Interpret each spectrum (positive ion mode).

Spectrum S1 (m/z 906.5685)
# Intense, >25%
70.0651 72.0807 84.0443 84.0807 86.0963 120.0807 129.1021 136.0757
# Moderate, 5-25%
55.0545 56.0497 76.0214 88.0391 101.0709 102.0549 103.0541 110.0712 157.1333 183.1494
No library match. Formula: undetermined. By mass alone: 157.1333 C8H17N2O+, 136.0757 C8H10NO+, 129.1021 C6H13N2O+, 120.0807 C8H10N+, 110.0712 C5H8N3+, 103.0541 C8H7+, 102.0549 C4H8NO2+, 101.0709 C4H9N2O+, 88.0391 C3H6NO2+, 86.0963 C5H12N+, 84.0807 C5H10N+, 84.0443 C4H6NO+, 72.0807 C4H10N+, 70.0651 C4H8N+, 56.0497 C3H6N+, 55.0545 C4H7+. Possible markers: 136.0757 (tyrosine immonium), 120.0807 (phenylalanine immonium), 110.0712 (histidine immonium). RT = 333 s

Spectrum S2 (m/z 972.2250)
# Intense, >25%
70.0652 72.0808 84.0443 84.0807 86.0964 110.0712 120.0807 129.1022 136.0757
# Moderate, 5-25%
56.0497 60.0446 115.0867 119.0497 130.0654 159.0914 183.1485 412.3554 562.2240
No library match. Formula: undetermined. By mass alone: 159.0914 C10H11N2+, 136.0757 C8H10NO+, 130.0654 C9H8N+, 129.1022 C6H13N2O+, 120.0807 C8H10N+, 115.0867 C5H11N2O+, 110.0712 C5H8N3+, 86.0964 C5H12N+, 84.0807 C5H10N+, 84.0443 C4H6NO+, 72.0808 C4H10N+, 70.0652 C4H8N+, 60.0446 C2H6NO+, 56.0497 C3H6N+. Possible markers: 136.0757 (tyrosine immonium), 120.0807 (phenylalanine immonium), 110.0712 (histidine immonium). RT = 337 s

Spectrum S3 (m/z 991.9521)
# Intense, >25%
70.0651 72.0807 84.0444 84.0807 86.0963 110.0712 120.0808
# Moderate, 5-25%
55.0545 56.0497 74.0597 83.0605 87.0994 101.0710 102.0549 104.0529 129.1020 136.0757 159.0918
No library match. Formula: undetermined. By mass alone: 159.0918 C10H11N2+, 136.0757 C8H10NO+, 129.1020 C6H13N2O+, 120.0808 C8H10N+, 110.0712 C5H8N3+, 102.0549 C4H8NO2+, 101.0710 C4H9N2O+, 86.0963 C5H12N+, 84.0807 C5H10N+, 84.0444 C4H6NO+, 83.0605 C4H7N2+, 74.0597 C3H8NO+, 72.0807 C4H10N+, 70.0651 C4H8N+, 56.0497 C3H6N+, 55.0545 C4H7+. Possible markers: 136.0757 (tyrosine immonium), 120.0808 (phenylalanine immonium), 110.0712 (histidine immonium). RT = 338 s

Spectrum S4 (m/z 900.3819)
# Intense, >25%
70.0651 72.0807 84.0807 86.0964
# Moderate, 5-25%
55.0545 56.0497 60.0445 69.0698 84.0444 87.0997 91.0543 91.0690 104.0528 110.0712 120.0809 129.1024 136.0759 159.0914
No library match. Formula: undetermined. By mass alone: 159.0914 C10H11N2+, 136.0759 C8H10NO+, 129.1024 C6H13N2O+, 120.0809 C8H10N+, 110.0712 C5H8N3+, 91.0543 C7H7+, 86.0964 C5H12N+, 84.0807 C5H10N+, 84.0444 C4H6NO+, 72.0807 C4H10N+, 70.0651 C4H8N+, 69.0698 C5H9+, 60.0445 C2H6NO+, 56.0497 C3H6N+, 55.0545 C4H7+. Possible markers: 136.0759 (tyrosine immonium), 120.0809 (phenylalanine immonium), 110.0712 (histidine immonium). RT = 337 s

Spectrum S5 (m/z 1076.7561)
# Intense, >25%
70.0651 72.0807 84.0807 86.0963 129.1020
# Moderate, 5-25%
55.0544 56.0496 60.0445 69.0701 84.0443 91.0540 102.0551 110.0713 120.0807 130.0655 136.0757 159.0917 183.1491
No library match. Formula: undetermined. By mass alone: 159.0917 C10H11N2+, 136.0757 C8H10NO+, 130.0655 C9H8N+, 129.1020 C6H13N2O+, 120.0807 C8H10N+, 110.0713 C5H8N3+, 102.0551 C4H8NO2+, 91.0540 C7H7+, 86.0963 C5H12N+, 84.0807 C5H10N+, 84.0443 C4H6NO+, 72.0807 C4H10N+, 70.0651 C4H8N+, 69.0701 C5H9+, 60.0445 C2H6NO+, 56.0496 C3H6N+, 55.0544 C4H7+. Possible markers: 136.0757 (tyrosine immonium), 110.0713 (histidine immonium), 86.0963 (leucine or isoleucine immonium). RT = 332 s

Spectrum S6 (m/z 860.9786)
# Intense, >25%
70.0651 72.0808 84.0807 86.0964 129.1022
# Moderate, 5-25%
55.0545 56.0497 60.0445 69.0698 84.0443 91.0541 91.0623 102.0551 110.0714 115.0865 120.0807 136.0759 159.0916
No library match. Formula: undetermined. By mass alone: 159.0916 C10H11N2+, 136.0759 C8H10NO+, 129.1022 C6H13N2O+, 120.0807 C8H10N+, 115.0865 C5H11N2O+, 110.0714 C5H8N3+, 102.0551 C4H8NO2+, 91.0541 C7H7+, 86.0964 C5H12N+, 84.0807 C5H10N+, 84.0443 C4H6NO+, 72.0808 C4H10N+, 70.0651 C4H8N+, 69.0698 C5H9+, 60.0445 C2H6NO+, 56.0497 C3H6N+, 55.0545 C4H7+. Possible markers: 136.0759 (tyrosine immonium), 110.0714 (histidine immonium), 86.0964 (leucine or isoleucine immonium). RT = 337 s

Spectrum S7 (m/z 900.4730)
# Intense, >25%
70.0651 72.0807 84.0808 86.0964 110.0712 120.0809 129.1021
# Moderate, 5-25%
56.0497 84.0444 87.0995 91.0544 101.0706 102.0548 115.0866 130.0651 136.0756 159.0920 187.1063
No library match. Formula: undetermined. By mass alone: 159.0920 C10H11N2+, 136.0756 C8H10NO+, 130.0651 C9H8N+, 129.1021 C6H13N2O+, 120.0809 C8H10N+, 115.0866 C5H11N2O+, 110.0712 C5H8N3+, 102.0548 C4H8NO2+, 101.0706 C4H9N2O+, 91.0544 C7H7+, 86.0964 C5H12N+, 84.0808 C5H10N+, 84.0444 C4H6NO+, 72.0807 C4H10N+, 70.0651 C4H8N+, 56.0497 C3H6N+. Possible markers: 136.0756 (tyrosine immonium), 120.0809 (phenylalanine immonium), 110.0712 (histidine immonium). RT = 340 s

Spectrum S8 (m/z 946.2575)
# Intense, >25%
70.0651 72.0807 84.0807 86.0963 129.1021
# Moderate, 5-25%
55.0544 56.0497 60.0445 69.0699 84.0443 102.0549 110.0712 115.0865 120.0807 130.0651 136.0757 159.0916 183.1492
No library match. Formula: undetermined. By mass alone: 159.0916 C10H11N2+, 136.0757 C8H10NO+, 130.0651 C9H8N+, 129.1021 C6H13N2O+, 120.0807 C8H10N+, 115.0865 C5H11N2O+, 110.0712 C5H8N3+, 102.0549 C4H8NO2+, 86.0963 C5H12N+, 84.0807 C5H10N+, 84.0443 C4H6NO+, 72.0807 C4H10N+, 70.0651 C4H8N+, 69.0699 C5H9+, 60.0445 C2H6NO+, 56.0497 C3H6N+, 55.0544 C4H7+. Possible markers: 136.0757 (tyrosine immonium), 110.0712 (histidine immonium), 86.0963 (leucine or isoleucine immonium). RT = 331 s

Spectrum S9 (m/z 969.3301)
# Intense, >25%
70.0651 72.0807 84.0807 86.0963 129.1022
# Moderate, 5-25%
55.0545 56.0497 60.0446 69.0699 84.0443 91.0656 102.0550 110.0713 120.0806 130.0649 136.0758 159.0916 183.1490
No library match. Formula: undetermined. By mass alone: 159.0916 C10H11N2+, 136.0758 C8H10NO+, 130.0649 C9H8N+, 129.1022 C6H13N2O+, 120.0806 C8H10N+, 110.0713 C5H8N3+, 102.0550 C4H8NO2+, 86.0963 C5H12N+, 84.0807 C5H10N+, 84.0443 C4H6NO+, 72.0807 C4H10N+, 70.0651 C4H8N+, 69.0699 C5H9+, 60.0446 C2H6NO+, 56.0497 C3H6N+, 55.0545 C4H7+. Possible markers: 136.0758 (tyrosine immonium), 110.0713 (histidine immonium), 86.0963 (leucine or isoleucine immonium). RT = 331 s

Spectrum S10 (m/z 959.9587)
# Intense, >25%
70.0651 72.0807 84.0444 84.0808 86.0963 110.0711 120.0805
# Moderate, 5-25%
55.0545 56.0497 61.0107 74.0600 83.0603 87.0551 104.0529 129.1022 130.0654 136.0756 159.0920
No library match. Formula: undetermined. By mass alone: 159.0920 C10H11N2+, 136.0756 C8H10NO+, 130.0654 C9H8N+, 129.1022 C6H13N2O+, 120.0805 C8H10N+, 110.0711 C5H8N3+, 87.0551 C3H7N2O+, 86.0963 C5H12N+, 84.0808 C5H10N+, 84.0444 C4H6NO+, 83.0603 C4H7N2+, 74.0600 C3H8NO+, 72.0807 C4H10N+, 70.0651 C4H8N+, 56.0497 C3H6N+, 55.0545 C4H7+. Possible markers: 120.0805 (phenylalanine immonium), 110.0711 (histidine immonium), 86.0963 (leucine or isoleucine immonium). RT = 337 s

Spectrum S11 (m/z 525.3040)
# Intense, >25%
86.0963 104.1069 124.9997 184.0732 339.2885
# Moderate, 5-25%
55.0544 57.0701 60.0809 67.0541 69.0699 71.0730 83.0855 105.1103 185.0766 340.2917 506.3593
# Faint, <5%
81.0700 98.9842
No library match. Formula: undetermined. By mass alone: 104.1069 C5H14NO+, 86.0963 C5H12N+, 83.0855 C6H11+, 69.0699 C5H9+, 67.0541 C5H7+, 60.0809 C3H10N+, 57.0701 C4H9+, 55.0544 C4H7+. Possible markers: 104.1069 (choline). RT = 497 s

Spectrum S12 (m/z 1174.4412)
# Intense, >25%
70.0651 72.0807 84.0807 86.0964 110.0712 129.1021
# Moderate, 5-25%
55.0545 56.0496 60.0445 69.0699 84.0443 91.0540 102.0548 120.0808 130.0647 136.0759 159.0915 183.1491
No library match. Formula: undetermined. By mass alone: 159.0915 C10H11N2+, 136.0759 C8H10NO+, 130.0647 C9H8N+, 129.1021 C6H13N2O+, 120.0808 C8H10N+, 110.0712 C5H8N3+, 102.0548 C4H8NO2+, 91.0540 C7H7+, 86.0964 C5H12N+, 84.0807 C5H10N+, 84.0443 C4H6NO+, 72.0807 C4H10N+, 70.0651 C4H8N+, 69.0699 C5H9+, 60.0445 C2H6NO+, 56.0496 C3H6N+, 55.0545 C4H7+. Possible markers: 136.0759 (tyrosine immonium), 120.0808 (phenylalanine immonium), 110.0712 (histidine immonium). RT = 332 s

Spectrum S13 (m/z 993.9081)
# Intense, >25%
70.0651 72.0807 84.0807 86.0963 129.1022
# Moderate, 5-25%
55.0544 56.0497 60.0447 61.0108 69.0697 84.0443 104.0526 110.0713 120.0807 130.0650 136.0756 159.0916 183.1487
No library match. Formula: undetermined. By mass alone: 159.0916 C10H11N2+, 136.0756 C8H10NO+, 130.0650 C9H8N+, 129.1022 C6H13N2O+, 120.0807 C8H10N+, 110.0713 C5H8N3+, 86.0963 C5H12N+, 84.0807 C5H10N+, 84.0443 C4H6NO+, 72.0807 C4H10N+, 70.0651 C4H8N+, 69.0697 C5H9+, 60.0447 C2H6NO+, 56.0497 C3H6N+, 55.0544 C4H7+. Possible markers: 136.0756 (tyrosine immonium), 120.0807 (phenylalanine immonium), 110.0713 (histidine immonium). RT = 333 s

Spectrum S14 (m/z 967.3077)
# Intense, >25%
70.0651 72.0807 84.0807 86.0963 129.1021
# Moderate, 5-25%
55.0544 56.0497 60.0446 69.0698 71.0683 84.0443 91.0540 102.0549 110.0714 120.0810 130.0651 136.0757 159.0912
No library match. Formula: undetermined. By mass alone: 159.0912 C10H11N2+, 136.0757 C8H10NO+, 130.0651 C9H8N+, 129.1021 C6H13N2O+, 120.0810 C8H10N+, 110.0714 C5H8N3+, 102.0549 C4H8NO2+, 91.0540 C7H7+, 86.0963 C5H12N+, 84.0807 C5H10N+, 84.0443 C4H6NO+, 72.0807 C4H10N+, 70.0651 C4H8N+, 69.0698 C5H9+, 60.0446 C2H6NO+, 56.0497 C3H6N+, 55.0544 C4H7+. Possible markers: 136.0757 (tyrosine immonium), 110.0714 (histidine immonium), 86.0963 (leucine or isoleucine immonium). RT = 332 s

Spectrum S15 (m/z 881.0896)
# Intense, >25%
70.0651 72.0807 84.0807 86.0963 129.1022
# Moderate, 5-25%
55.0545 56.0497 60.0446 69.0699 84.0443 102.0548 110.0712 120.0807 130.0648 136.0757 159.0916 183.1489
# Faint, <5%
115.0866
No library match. Formula: undetermined. By mass alone: 159.0916 C10H11N2+, 136.0757 C8H10NO+, 130.0648 C9H8N+, 129.1022 C6H13N2O+, 120.0807 C8H10N+, 110.0712 C5H8N3+, 102.0548 C4H8NO2+, 86.0963 C5H12N+, 84.0807 C5H10N+, 84.0443 C4H6NO+, 72.0807 C4H10N+, 70.0651 C4H8N+, 69.0699 C5H9+, 60.0446 C2H6NO+, 56.0497 C3H6N+, 55.0545 C4H7+. Possible markers: 136.0757 (tyrosine immonium), 110.0712 (histidine immonium), 86.0963 (leucine or isoleucine immonium). RT = 330 s

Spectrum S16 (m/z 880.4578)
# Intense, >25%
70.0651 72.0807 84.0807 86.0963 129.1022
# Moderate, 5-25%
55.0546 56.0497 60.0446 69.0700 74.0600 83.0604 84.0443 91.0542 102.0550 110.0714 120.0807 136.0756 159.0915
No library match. Formula: undetermined. By mass alone: 159.0915 C10H11N2+, 136.0756 C8H10NO+, 129.1022 C6H13N2O+, 120.0807 C8H10N+, 110.0714 C5H8N3+, 102.0550 C4H8NO2+, 91.0542 C7H7+, 86.0963 C5H12N+, 84.0807 C5H10N+, 84.0443 C4H6NO+, 83.0604 C4H7N2+, 74.0600 C3H8NO+, 72.0807 C4H10N+, 70.0651 C4H8N+, 69.0700 C5H9+, 60.0446 C2H6NO+, 56.0497 C3H6N+, 55.0546 C4H7+. Possible markers: 136.0756 (tyrosine immonium), 110.0714 (histidine immonium), 86.0963 (leucine or isoleucine immonium). RT = 334 s

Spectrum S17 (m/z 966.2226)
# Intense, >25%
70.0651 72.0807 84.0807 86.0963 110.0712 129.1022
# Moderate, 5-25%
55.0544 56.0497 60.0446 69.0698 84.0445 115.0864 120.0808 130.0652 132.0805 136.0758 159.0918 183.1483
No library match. Formula: undetermined. By mass alone: 159.0918 C10H11N2+, 136.0758 C8H10NO+, 132.0805 C9H10N+, 130.0652 C9H8N+, 129.1022 C6H13N2O+, 120.0808 C8H10N+, 115.0864 C5H11N2O+, 110.0712 C5H8N3+, 86.0963 C5H12N+, 84.0807 C5H10N+, 84.0445 C4H6NO+, 72.0807 C4H10N+, 70.0651 C4H8N+, 69.0698 C5H9+, 60.0446 C2H6NO+, 56.0497 C3H6N+, 55.0544 C4H7+. Possible markers: 136.0758 (tyrosine immonium), 120.0808 (phenylalanine immonium), 110.0712 (histidine immonium). RT = 335 s

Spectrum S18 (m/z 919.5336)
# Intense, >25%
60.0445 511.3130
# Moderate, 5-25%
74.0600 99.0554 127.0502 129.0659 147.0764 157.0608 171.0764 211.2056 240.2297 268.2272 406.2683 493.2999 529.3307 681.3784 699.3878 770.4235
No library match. Formula: undetermined. By mass alone: 171.0764 C7H11N2O3+, 157.0608 C6H9N2O3+, 147.0764 C5H11N2O3+, 129.0659 C5H9N2O2+, 127.0502 C5H7N2O2+, 99.0554 C4H7N2O+, 74.0600 C3H8NO+, 60.0445 C2H6NO+. RT = 410 s

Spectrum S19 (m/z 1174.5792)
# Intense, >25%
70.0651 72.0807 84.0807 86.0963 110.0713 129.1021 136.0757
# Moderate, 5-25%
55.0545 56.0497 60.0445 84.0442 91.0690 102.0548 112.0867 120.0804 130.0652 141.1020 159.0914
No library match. Formula: undetermined. By mass alone: 159.0914 C10H11N2+, 141.1020 C7H13N2O+, 136.0757 C8H10NO+, 130.0652 C9H8N+, 129.1021 C6H13N2O+, 120.0804 C8H10N+, 112.0867 C5H10N3+, 110.0713 C5H8N3+, 102.0548 C4H8NO2+, 86.0963 C5H12N+, 84.0807 C5H10N+, 84.0442 C4H6NO+, 72.0807 C4H10N+, 70.0651 C4H8N+, 60.0445 C2H6NO+, 56.0497 C3H6N+, 55.0545 C4H7+. Possible markers: 136.0757 (tyrosine immonium), 120.0804 (phenylalanine immonium), 110.0713 (histidine immonium). RT = 333 s

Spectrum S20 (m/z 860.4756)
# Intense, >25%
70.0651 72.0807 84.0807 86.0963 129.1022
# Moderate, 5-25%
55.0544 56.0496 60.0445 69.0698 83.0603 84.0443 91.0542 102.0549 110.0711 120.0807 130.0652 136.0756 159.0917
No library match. Formula: undetermined. By mass alone: 159.0917 C10H11N2+, 136.0756 C8H10NO+, 130.0652 C9H8N+, 129.1022 C6H13N2O+, 120.0807 C8H10N+, 110.0711 C5H8N3+, 102.0549 C4H8NO2+, 91.0542 C7H7+, 86.0963 C5H12N+, 84.0807 C5H10N+, 84.0443 C4H6NO+, 83.0603 C4H7N2+, 72.0807 C4H10N+, 70.0651 C4H8N+, 69.0698 C5H9+, 60.0445 C2H6NO+, 56.0496 C3H6N+, 55.0544 C4H7+. Possible markers: 136.0756 (tyrosine immonium), 110.0711 (histidine immonium), 86.0963 (leucine or isoleucine immonium). RT = 333 s

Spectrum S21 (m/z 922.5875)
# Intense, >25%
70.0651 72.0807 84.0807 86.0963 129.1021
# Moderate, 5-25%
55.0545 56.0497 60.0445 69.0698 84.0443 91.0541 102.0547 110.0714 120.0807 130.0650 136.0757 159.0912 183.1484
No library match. Formula: undetermined. By mass alone: 159.0912 C10H11N2+, 136.0757 C8H10NO+, 130.0650 C9H8N+, 129.1021 C6H13N2O+, 120.0807 C8H10N+, 110.0714 C5H8N3+, 102.0547 C4H8NO2+, 91.0541 C7H7+, 86.0963 C5H12N+, 84.0807 C5H10N+, 84.0443 C4H6NO+, 72.0807 C4H10N+, 70.0651 C4H8N+, 69.0698 C5H9+, 60.0445 C2H6NO+, 56.0497 C3H6N+, 55.0545 C4H7+. Possible markers: 136.0757 (tyrosine immonium), 120.0807 (phenylalanine immonium), 110.0714 (histidine immonium). RT = 333 s

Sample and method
Source: Mus musculus
Mass spectrometer: Q Exactive
Extract: 70% methanol
Material: kidney
Genotype: wild type
Project: BAAT knockout mouse metabolome
MassIVE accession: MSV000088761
